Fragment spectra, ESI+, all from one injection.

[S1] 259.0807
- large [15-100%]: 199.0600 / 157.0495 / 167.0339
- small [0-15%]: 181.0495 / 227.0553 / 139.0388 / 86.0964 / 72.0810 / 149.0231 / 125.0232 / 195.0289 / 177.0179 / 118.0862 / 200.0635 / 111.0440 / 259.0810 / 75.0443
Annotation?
Mass differences fit CH4O to 227.0553, C2H4O2 to 199.0600. Low-mass fragments fit 72.0810 C4H10N+. No formula scored well. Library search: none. RT = 124 s

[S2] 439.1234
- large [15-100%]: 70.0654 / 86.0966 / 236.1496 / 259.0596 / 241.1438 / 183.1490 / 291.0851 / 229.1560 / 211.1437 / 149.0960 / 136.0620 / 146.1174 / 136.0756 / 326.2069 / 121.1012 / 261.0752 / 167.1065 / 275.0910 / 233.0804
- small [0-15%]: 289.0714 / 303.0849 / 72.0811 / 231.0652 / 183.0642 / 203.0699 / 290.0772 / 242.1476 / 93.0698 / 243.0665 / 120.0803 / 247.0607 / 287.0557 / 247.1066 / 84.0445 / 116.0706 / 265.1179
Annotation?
Mass differences fit C6H12O6 to 259.0596. Low-mass fragments fit 121.1012 C9H13+, 93.0698 C7H9+, 86.0966 C5H12N+, 72.0811 C4H10N+, 70.0654 C4H8N+. Possible markers: 86.0966 (leucine or isoleucine immonium), 70.0654 (proline immonium). No formula scored well. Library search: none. RT = 129 s

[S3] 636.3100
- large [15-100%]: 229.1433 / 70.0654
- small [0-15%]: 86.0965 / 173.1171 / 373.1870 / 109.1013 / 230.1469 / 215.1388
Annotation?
Low-mass fragments fit 109.1013 C8H13+, 86.0965 C5H12N+, 70.0654 C4H8N+. Possible markers: 70.0654 (proline immonium). No formula scored well. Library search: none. RT = 123 s

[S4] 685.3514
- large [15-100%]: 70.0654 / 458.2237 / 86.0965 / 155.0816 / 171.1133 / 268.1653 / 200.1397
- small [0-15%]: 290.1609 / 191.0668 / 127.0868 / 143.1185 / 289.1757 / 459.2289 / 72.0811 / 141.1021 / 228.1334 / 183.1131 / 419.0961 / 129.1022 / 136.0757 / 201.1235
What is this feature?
Low-mass fragments fit 155.0816 C7H11N2O2+, 143.1185 C7H15N2O+, 127.0868 C6H11N2O+, 86.0965 C5H12N+, 70.0654 C4H8N+. Possible markers: 86.0965 (leucine or isoleucine immonium), 70.0654 (proline immonium). No formula scored well. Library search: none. RT = 123 s

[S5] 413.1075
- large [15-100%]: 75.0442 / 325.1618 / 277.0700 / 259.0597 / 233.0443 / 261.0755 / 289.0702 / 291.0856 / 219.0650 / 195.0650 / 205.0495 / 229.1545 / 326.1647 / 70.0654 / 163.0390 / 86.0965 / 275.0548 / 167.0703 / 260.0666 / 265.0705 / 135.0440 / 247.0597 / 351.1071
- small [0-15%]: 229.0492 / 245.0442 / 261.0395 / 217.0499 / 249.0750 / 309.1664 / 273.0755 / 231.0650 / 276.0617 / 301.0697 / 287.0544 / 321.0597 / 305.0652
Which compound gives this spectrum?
Mass differences fit C6H12O6 to 233.0443. Low-mass fragments fit 86.0965 C5H12N+, 75.0442 C3H7O2+, 70.0654 C4H8N+. Possible markers: 86.0965 (leucine or isoleucine immonium), 70.0654 (proline immonium). No formula scored well. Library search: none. RT = 125 s

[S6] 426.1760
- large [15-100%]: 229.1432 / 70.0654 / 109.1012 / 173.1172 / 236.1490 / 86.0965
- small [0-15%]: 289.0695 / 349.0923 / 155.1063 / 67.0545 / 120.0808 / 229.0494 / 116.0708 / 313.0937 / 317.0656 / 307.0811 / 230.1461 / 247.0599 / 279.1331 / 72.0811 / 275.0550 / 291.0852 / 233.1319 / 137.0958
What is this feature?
Low-mass fragments fit 120.0808 C8H10N+, 109.1012 C8H13+, 86.0965 C5H12N+, 70.0654 C4H8N+, 67.0545 C5H7+. Possible markers: 86.0965 (leucine or isoleucine immonium), 70.0654 (proline immonium). No formula scored well. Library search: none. RT = 121 s

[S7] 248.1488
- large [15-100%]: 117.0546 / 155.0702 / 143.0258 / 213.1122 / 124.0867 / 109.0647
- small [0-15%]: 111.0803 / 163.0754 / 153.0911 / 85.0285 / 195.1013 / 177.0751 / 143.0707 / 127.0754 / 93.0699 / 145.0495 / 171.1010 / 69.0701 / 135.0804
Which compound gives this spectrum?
Mass differences fit H2O + NH3 to 213.1122. Ion formula probably C11H22NO5+. Estimated probability 0.82. RT = 127 s

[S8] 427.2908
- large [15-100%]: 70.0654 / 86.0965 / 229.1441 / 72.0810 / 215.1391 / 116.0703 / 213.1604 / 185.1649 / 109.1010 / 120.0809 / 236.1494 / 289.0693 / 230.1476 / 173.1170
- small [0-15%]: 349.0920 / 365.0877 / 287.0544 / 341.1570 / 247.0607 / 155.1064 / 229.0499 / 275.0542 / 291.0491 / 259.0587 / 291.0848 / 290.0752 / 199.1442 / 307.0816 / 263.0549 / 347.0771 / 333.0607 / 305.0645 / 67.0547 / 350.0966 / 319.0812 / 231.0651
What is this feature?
Main product ions: 215.1391 C10H19N2O3+, 86.0965 C5H12N+, 72.0810 C4H10N+, 70.0654 C4H8N+. Ion formula probably C21H39N4O5+. Estimated probability 0.61. RT = 121 s

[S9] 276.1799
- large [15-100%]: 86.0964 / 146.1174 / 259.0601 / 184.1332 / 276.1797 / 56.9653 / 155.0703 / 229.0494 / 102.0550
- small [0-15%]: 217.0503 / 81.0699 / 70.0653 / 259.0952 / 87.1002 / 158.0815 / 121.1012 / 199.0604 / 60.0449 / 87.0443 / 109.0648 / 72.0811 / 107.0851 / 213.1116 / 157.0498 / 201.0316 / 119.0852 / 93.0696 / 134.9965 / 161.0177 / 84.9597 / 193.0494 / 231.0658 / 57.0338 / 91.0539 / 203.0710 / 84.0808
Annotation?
Likely formula C13H25NO5 ([M+H]+, ion C13H26NO5+). A better scan would help confirm this. Estimated probability 0.89. RT = 126 s

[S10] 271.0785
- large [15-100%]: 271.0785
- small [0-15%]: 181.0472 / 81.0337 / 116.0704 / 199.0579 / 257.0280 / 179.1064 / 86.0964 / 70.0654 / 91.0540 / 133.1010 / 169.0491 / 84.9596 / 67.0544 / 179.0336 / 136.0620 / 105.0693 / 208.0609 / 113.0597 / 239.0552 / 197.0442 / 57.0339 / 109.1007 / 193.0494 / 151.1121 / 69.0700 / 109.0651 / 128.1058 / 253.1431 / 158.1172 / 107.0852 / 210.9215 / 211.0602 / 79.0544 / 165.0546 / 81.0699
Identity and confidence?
Low-mass fragments fit 133.1010 C10H13+, 116.0704 C5H10NO2+, 91.0540 C7H7+, 81.0337 C5H5O+, 70.0654 C4H8N+. No formula scored well. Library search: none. RT = 128 s

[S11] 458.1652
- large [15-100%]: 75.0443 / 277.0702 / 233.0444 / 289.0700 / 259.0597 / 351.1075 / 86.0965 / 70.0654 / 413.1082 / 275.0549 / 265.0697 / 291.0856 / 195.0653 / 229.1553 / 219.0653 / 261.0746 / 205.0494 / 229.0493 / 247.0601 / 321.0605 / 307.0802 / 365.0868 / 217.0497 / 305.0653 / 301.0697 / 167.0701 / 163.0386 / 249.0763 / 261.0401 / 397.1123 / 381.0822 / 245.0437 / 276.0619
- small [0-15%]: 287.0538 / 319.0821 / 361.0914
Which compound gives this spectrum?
Mass differences fit C2H7N to 413.1082. Assigned ions: 277.0702 C14H13O6+, 75.0443 C3H7O2+. Ion formula probably C20H28NO11+. Estimated probability 0.81. RT = 127 s

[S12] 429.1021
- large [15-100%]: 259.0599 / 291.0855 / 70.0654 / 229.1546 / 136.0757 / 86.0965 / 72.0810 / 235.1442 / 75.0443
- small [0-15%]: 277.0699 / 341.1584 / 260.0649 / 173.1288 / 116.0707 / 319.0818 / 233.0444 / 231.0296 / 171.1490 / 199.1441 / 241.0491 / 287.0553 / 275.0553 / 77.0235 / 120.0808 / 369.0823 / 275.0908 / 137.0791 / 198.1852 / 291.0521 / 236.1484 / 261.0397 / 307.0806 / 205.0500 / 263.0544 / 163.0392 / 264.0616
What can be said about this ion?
Low-mass fragments fit 136.0757 C8H10NO+, 86.0965 C5H12N+, 75.0443 C3H7O2+, 72.0810 C4H10N+, 70.0654 C4H8N+. Possible markers: 136.0757 (tyrosine immonium), 86.0965 (leucine or isoleucine immonium), 70.0654 (proline immonium). No formula scored well. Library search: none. RT = 127 s

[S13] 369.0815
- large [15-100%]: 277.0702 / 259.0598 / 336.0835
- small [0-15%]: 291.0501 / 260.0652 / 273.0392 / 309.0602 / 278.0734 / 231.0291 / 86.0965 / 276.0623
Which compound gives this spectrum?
Likely formula C16H16O10 ([M+H]+, ion C16H17O10+). A better scan would help confirm this. Estimated probability 0.71. RT = 126 s

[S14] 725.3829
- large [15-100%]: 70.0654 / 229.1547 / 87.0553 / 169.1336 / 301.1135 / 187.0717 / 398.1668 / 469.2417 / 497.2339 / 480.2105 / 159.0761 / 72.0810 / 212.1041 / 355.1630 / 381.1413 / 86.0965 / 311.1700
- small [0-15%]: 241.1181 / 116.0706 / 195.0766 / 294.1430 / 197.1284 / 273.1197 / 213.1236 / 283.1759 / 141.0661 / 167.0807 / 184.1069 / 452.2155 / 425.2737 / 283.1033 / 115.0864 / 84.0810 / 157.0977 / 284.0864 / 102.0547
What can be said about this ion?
Low-mass fragments fit 169.1336 C9H17N2O+, 159.0761 C6H11N2O3+, 87.0553 C3H7N2O+, 72.0810 C4H10N+, 70.0654 C4H8N+. Possible markers: 70.0654 (proline immonium). No formula scored well. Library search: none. RT = 123 s

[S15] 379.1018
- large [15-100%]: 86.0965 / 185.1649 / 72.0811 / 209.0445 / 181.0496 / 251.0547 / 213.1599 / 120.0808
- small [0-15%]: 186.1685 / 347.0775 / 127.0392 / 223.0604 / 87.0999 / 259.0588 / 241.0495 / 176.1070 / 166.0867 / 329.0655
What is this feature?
Mass differences fit CH4O to 347.0775. Low-mass fragments fit 127.0392 C6H7O3+, 120.0808 C8H10N+, 86.0965 C5H12N+, 72.0811 C4H10N+. Possible markers: 120.0808 (phenylalanine immonium), 86.0965 (leucine or isoleucine immonium). No formula scored well. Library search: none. RT = 130 s

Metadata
Source given for the study: environmental samples
Acquired on: Q Exactive
Preparation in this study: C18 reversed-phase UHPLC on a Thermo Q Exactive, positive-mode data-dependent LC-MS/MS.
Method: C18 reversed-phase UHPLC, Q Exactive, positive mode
Title: EMP 500 Metabolomics
